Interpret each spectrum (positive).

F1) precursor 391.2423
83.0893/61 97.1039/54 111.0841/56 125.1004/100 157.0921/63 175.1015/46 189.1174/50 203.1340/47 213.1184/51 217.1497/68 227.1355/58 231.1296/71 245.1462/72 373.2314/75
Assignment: Ion formula probably C21H36NaO5+. This ion alone may not settle the call. Some main peaks are unassigned, so the spectrum may be mixed. It comes off at 4.4 min.

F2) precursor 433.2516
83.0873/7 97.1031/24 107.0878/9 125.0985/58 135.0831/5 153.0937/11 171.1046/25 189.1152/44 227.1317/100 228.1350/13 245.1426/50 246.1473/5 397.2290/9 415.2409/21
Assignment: Neutral losses: H2O to 415.2409. Small ions: 97.1031 C7H13+, 83.0873 C6H11+. It comes off at 4.9 min.

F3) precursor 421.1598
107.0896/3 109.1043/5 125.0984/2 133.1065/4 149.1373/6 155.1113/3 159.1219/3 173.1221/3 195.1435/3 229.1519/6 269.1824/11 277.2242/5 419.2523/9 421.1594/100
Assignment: Ion formula probably C23H26NaO6+. This ion alone may not settle the call. It comes off at 4.5 min.

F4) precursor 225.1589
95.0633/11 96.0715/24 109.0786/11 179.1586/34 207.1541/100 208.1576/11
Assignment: Ion formula C12H21N2O2+; adduct and structure open. This scan alone may not settle the call. Some main peaks are unassigned, so the spectrum may be mixed. It comes off at 2.8 min.

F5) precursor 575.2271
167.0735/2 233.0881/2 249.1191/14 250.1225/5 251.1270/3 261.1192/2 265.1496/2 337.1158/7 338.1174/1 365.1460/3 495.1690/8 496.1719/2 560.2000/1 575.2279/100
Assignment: Ion formula probably C31H36NaO9+. This scan alone may not settle the call. It comes off at 3.3 min.

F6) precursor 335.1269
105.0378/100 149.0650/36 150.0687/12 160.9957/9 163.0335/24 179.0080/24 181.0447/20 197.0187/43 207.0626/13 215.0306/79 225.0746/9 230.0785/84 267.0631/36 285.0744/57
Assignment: Neutral losses: C5H8 to 267.0631. Ranked ion formulas (unconfirmed): C13H23N2O6S+ 0.11. It comes off at 3.8 min.

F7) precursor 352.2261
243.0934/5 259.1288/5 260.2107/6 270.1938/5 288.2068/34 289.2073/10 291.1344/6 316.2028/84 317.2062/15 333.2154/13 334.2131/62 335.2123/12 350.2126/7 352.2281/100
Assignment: Neutral losses: H2O to 334.2131, 2 H2O to 316.2028. Ranked ion formulas (unconfirmed): C18H30N3O4+ 0.20. It comes off at 4.3 min.

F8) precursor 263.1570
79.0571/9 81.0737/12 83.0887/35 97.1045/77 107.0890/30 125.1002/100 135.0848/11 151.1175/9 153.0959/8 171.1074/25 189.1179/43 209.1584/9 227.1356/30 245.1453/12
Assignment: Neutral losses: H2O to 245.1453, 2 H2O to 227.1356. It comes off at 3.4 min.

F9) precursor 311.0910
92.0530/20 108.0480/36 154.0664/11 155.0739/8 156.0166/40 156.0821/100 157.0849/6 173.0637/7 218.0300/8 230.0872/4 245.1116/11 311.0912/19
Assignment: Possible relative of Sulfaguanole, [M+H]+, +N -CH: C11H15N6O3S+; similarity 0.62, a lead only. It comes off at 3.9 min.

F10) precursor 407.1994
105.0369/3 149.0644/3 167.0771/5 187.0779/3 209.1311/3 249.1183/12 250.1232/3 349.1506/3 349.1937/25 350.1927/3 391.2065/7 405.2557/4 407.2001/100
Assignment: Ranked ion formulas (unconfirmed): C21H31N2O4S+ 0.11. It comes off at 2.9 min.

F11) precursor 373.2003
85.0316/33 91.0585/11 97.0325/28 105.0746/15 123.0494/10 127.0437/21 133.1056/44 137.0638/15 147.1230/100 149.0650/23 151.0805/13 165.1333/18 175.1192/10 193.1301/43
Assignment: Ion formula probably C20H30NaO5+. This ion alone may not settle the call. Some main peaks are unassigned, so the spectrum may be mixed. It comes off at 4.1 min.

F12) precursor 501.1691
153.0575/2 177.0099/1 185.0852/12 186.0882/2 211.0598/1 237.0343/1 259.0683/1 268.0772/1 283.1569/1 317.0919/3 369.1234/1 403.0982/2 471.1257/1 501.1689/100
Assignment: Ranked ion formulas (unconfirmed): C25H29N2O7S+ 0.14. It comes off at 2.5 min.

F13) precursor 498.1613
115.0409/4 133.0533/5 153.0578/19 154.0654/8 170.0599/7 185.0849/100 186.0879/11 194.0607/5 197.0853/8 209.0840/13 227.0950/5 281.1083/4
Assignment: Ranked ion formulas (unconfirmed): C22H28NO12+ 0.41. It comes off at 2.5 min.

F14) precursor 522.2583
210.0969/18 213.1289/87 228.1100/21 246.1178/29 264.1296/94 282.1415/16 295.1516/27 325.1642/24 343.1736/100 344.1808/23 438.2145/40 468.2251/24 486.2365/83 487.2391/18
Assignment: Neutral losses: 2 H2O to 486.2365, 3 H2O to 468.2251. It comes off at 3.0 min.

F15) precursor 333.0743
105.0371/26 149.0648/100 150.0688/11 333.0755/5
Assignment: Ranked ion formulas (unconfirmed): C12H17N2O7S+ 0.14. It comes off at 3.9 min.

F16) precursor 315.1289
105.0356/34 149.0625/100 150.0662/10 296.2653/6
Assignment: Ranked ion formulas (unconfirmed): C16H19N4OS+ 0.14. It comes off at 4.9 min.

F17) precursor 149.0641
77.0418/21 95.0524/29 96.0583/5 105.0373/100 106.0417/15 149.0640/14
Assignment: Ranked ion formulas (unconfirmed): C6H13O2S+ 0.14. It comes off at 4.6 min.

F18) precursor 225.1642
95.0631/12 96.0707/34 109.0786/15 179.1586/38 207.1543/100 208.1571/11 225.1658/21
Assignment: Neutral losses: H2O to 207.1543, CH2O2 to 179.1586. It comes off at 2.8 min.

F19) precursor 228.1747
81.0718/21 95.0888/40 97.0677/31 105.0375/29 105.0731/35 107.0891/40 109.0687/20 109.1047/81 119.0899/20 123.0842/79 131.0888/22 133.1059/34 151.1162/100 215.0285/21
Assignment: Small ions: 81.0718 C6H9+. It comes off at 3.3 min.

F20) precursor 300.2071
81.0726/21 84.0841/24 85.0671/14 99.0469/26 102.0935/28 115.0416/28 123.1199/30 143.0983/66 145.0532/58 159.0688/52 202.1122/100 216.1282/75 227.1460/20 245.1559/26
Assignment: Ranked ion formulas (unconfirmed): C16H31NO2P+ 0.10. It comes off at 2.9 min.

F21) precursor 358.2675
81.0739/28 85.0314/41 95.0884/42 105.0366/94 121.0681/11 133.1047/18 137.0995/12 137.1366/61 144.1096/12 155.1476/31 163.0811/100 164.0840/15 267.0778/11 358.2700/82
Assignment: Not annotated. It comes off at 4.7 min.

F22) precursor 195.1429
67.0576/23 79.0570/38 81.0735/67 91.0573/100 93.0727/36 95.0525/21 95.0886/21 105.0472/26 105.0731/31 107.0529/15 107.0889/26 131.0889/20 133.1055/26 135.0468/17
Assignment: No annotation. It comes off at 4.7 min.

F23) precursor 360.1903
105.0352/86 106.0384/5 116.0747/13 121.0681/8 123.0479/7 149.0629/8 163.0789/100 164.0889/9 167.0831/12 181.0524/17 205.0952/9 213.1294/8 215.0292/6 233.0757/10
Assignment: Ion formula C19H26N3O4+; adduct and structure open. This scan alone may not settle the call. Some main peaks are unassigned, so the spectrum may be mixed. It comes off at 2.8 min.

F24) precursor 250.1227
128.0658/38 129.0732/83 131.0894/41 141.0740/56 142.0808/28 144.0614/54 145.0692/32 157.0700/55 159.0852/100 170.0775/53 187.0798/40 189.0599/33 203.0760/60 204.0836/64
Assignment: Ranked ion formulas (unconfirmed): C9H20N3O3S+ 0.17. It comes off at 3.1 min.

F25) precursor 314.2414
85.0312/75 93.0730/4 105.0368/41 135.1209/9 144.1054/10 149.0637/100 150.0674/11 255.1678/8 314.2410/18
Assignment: Ion formula probably C18H33O4+. The selected precursor is its M+1 isotope peak. It comes off at 4.7 min.

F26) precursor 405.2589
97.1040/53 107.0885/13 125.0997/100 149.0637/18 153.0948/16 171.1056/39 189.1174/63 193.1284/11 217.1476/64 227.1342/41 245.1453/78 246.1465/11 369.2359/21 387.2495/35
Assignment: Neutral losses: H2O to 387.2495, 2 H2O to 369.2359. It comes off at 4.7 min.

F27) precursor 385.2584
112.0914/17 115.0909/11 116.0751/27 130.1014/13 147.1220/12 158.0977/24(C11H12N+) 175.1249/100(C11H15N2+) 193.1287/18(C6H17N4O3+) 210.1577/22(C6H20N5O3+) 221.1152/10 247.0952/30 308.1982/16(C16H26N3O3+ loss of CH7N3O) 350.2210/10(C17H28N5O3+ loss of H2O + NH3) 385.2590/95(precursor)
Assignment: C17H33N6O4+; most likely C17H32N6O4 as [M+H]+. No structure assigned. It comes off at 4.2 min.

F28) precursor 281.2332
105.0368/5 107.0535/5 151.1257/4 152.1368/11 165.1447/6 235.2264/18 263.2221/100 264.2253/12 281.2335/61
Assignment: Neutral losses: H2O to 263.2221, CH2O2 to 235.2264. Ranked ion formulas (unconfirmed): C15H29N4O+ 0.24. It comes off at 4.2 min.

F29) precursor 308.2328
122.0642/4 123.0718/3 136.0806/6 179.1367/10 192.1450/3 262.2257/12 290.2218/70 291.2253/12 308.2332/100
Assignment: Neutral losses: H2O to 290.2218, CH2O2 to 262.2257. Ranked ion formulas (unconfirmed): C17H30N3O2+ 0.59. If right, neutral C17H29N3O2, [M+H]+. If C17H30N3O2+: peaks explained: 290.2218 C17H28N3O+, 262.2257 C16H28N3+. It comes off at 4.2 min.

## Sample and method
Sample origin: Homo sapiens
Acquired on: maXis
Preparation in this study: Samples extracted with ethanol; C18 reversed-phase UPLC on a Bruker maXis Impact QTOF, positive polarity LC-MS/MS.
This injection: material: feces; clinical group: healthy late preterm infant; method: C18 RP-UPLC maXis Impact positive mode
